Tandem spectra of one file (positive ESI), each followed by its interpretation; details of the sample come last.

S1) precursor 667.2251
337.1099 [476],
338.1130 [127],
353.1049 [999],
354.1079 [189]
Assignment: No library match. Candidate ion formulas, none certain: C31H39O16+ (score 0.38, explains 95%). RT = 5.2 min

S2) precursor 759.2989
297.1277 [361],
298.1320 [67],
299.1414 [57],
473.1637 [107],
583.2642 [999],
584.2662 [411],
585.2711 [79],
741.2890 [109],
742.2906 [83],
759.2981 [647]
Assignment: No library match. Candidate ion formulas, none certain: C35H52O16P+ (score 0.44, explains 100%). Precursor loses H2O to 741.2890, C6H8O6 to 583.2642. RT = 4.8 min

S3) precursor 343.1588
105.0355 [932] (C7H5O+),
106.0397 [74],
163.0774 [999] (C10H11O2+),
164.0809 [106],
179.0066 [26],
197.0156 [33],
215.0260 [86]
Assignment: Tentatively Di(propylene glycol) dibenzoate, CC(COCC(C)OC(=O)c1ccccc1)OC(=O)c1ccccc1 (C20H22O5, [M+H]+). Likely class: Benzene and substituted derivatives. RT = 4.6 min.
Candidates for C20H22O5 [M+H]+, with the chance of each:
  Di(propylene glycol) dibenzoate, CC(COCC(C)OC(=O)c1ccccc1)OC(=O)c1ccccc1, p=0.61
  2-(2-benzoyloxypropoxy)propyl benzoate, CC(COC(=O)c1ccccc1)OCC(C)OC(=O)c1ccccc1, p=0.11
  3-(3-benzoyloxypropoxy)propyl benzoate, O=C(OCCCOCCCOC(=O)c1ccccc1)c1ccccc1, p=0.10
  2-(1-benzoyloxypropan-2-yloxy)propyl benzoate, CC(COC(=O)c1ccccc1)OC(C)COC(=O)c1ccccc1, p=0.09
  other, p=0.09

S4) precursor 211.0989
77.0407 [80],
95.0502 [157] (C6H7O+),
105.0351 [999] (C7H5O+ benzoyl),
106.0381 [66],
149.0105 [24],
149.0614 [435] (C9H9O2+ (piece *CCOC(=O)c1ccccc1))
Assignment: Likely 2-(2-Hydroxyethoxy)ethyl benzoate, O=C(OCCOCCO)c1ccccc1 (C11H14O4, [M+H]+). Likely class: Benzene and substituted derivatives. RT = 4.1 min.
Candidates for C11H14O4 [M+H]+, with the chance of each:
  2-(2-Hydroxyethoxy)ethyl benzoate, O=C(OCCOCCO)c1ccccc1, p=0.74
  other, p=0.26

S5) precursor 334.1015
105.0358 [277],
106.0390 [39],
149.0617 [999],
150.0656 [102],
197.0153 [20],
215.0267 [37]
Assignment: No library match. Candidate ion formulas, none certain: C16H17FN3O2S+ (score 0.13, explains 100%). RT = 4.6 min

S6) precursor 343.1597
105.0355 [999] (C7H5O+),
106.0392 [117],
121.0317 [35],
149.0614 [62],
163.0779 [992],
164.0797 [126],
197.0181 [54],
215.0254 [73] (C13H8ClO+),
285.0714 [35]
Assignment: Ion formula probably C20H24ClN2O+. This scan alone may not settle the call. RT = 5.2 min

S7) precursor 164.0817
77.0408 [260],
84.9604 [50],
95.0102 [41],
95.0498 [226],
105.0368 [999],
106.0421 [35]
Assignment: Ion formula probably C8H10N3O+. Some main peaks are unassigned, so the spectrum may be mixed. RT = 4.5 min

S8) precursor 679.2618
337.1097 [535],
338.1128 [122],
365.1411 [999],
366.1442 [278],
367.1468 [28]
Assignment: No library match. Candidate ion formulas, none certain: C33H43O15+ (score 0.45, explains 100%). RT = 5.0 min

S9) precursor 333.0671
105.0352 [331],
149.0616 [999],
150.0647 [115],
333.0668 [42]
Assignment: Tentatively Sulfadimethoxine, COc1cc(NS(=O)(=O)c2ccc(N)cc2)nc(OC)n1 (C12H14N4O4S, [M+Na]+). This ion alone may not settle the call. RT = 3.9 min

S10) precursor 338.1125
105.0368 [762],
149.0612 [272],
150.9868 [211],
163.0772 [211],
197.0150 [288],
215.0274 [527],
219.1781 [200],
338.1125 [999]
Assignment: Ion formula probably C18H18NaO5+. What was isolated is the M+1 isotope of that ion. RT = 4.7 min

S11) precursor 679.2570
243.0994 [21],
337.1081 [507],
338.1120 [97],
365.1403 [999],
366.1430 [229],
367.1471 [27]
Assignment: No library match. Candidate ion formulas, none certain: C40H39O10+ (score 0.12, explains 100%). RT = 3.9 min

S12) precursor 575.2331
233.0788 [30],
261.1126 [325],
262.1161 [38],
337.1093 [999],
338.1128 [149],
365.1412 [255] (C22H21O5+),
366.1471 [58]
Assignment: Ion formula probably C31H36NaO9+. This scan alone may not settle the call. RT = 4.5 min

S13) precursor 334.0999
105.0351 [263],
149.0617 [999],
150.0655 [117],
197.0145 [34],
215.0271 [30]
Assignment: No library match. No formula scored well. RT = 4.0 min

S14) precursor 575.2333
261.1133 [385],
262.1163 [58],
337.1089 [999],
338.1116 [211],
339.1157 [25],
365.1415 [52] (C22H21O5+)
Assignment: Ion formula probably C31H36NaO9+. This scan alone may not settle the call. RT = 4.5 min

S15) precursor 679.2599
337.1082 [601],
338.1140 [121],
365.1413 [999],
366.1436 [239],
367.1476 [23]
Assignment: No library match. Candidate ion formulas, none certain: C33H43O15+ (score 0.47, explains 97%). RT = 4.5 min

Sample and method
Organism: Homo sapiens
Mass spectrometer: maXis
Preparation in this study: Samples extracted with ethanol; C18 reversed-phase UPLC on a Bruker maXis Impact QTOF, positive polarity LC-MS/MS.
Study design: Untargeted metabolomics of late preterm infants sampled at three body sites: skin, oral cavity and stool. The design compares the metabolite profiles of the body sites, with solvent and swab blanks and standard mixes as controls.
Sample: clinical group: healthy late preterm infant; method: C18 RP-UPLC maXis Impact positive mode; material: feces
